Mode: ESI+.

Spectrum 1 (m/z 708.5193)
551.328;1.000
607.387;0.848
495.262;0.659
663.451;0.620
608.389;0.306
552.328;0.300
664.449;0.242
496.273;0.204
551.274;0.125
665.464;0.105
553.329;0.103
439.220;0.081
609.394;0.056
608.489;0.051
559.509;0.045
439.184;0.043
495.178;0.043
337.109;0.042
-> Ranked ion formulas (unconfirmed): C44H70NO6+ (71% of fragment height). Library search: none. RT = 10.5 min

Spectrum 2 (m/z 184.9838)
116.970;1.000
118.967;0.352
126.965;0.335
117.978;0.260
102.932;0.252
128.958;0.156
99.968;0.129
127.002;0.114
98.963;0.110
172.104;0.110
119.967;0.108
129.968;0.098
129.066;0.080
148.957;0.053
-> Reads as inorganic or metal-containing ion. RT = 11.9 min

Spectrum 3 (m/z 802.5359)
619.464;1.000
743.461;0.805 "C41H69NaO8P+"
146.980;0.660
802.532;0.502 "C44H78NNaO8P+ (precursor)"
620.463;0.426
744.465;0.355
621.479;0.340
206.138;0.292 "C9H20NO4+"
137.138;0.252
597.494;0.246 "C34H71NaO4P+"
243.953;0.239
476.167;0.200
466.246;0.168
147.987;0.164
471.194;0.156
451.309;0.147
657.010;0.147
661.393;0.143
-> Likely the lipid PC 36:5 (C44H78NO8P, [M+Na]+). RT = 10.8 min

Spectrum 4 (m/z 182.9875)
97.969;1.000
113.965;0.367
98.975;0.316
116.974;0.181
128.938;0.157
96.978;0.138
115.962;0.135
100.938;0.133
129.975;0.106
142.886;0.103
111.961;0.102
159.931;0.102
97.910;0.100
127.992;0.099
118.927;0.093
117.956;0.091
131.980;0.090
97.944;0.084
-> Reads as inorganic or metal-containing ion. A better scan would help confirm this. RT = 12.7 min

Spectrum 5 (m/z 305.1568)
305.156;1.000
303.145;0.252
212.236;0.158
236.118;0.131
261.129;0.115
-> Tentative composition C12H26NaO7+. RT = 12.1 min

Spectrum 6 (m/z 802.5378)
146.982;1.000 "C2H5NaO4P+"
619.476;0.378 "C41H63O4+"
802.545;0.236
620.469;0.204
621.491;0.138 "C41H65O4+"
745.455;0.126
597.483;0.113
109.104;0.108
743.490;0.096
108.858;0.089
598.517;0.087
599.513;0.085
597.519;0.081
300.981;0.078
744.472;0.077
800.211;0.074
95.088;0.070
541.127;0.069
-> Tentative composition C44H78NNaO8P+. RT = 11.3 min

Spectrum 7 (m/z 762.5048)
164.007;1.000 "C2H8NNaO4P+"
621.491;0.492
599.502;0.383
120.963;0.293
439.226;0.268
719.479;0.220
133.965;0.186 "C2HNO4P+"
457.226;0.186
622.476;0.182
303.240;0.181
204.974;0.160
600.521;0.158
95.082;0.153
213.153;0.150
570.955;0.145
760.485;0.140
268.943;0.136
353.234;0.136
-> Likely formula C41H74NO8P ([M+Na]+, ion C41H74NNaO8P+). Likely class: Glycerophospholipids. RT = 10.9 min

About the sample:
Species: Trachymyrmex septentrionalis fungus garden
MS platform: maXis
Run details: method: reverse phase C18, ESI positive, maXis Q-TOF; latitude and longitude as deposited: 33.08 N, 81.77 W; material: fungus garden; extract: dichloromethane-methanol 2:1
Title: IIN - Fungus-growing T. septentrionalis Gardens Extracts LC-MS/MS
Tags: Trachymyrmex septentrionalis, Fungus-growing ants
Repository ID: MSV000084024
